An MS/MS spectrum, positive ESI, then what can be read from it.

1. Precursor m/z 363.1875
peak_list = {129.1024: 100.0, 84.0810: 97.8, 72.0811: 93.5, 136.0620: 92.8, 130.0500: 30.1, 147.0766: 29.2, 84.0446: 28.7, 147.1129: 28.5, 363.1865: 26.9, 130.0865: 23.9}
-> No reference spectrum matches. Formula candidates: C14H27N4O7+ (92% of fragment height). Low-mass fragments fit 147.1129 C6H15N2O2+, 147.0766 C5H11N2O3+, 136.0620 C5H6N5+, 130.0865 C6H12NO2+, 130.0500 C5H8NO3+, 84.0810 C5H10N+, 84.0446 C4H6NO+, 72.0811 C4H10N+. Retention time: 0.3 min.

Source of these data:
Source: Mus musculus
Instrument: Q Exactive
Study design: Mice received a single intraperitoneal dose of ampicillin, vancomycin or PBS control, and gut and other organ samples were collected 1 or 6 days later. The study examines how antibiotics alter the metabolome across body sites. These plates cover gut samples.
Material: duodenum
Method: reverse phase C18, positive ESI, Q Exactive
Extract: methanol-water (1:1)
Title: ABX 3D Mouse Plates 1-16
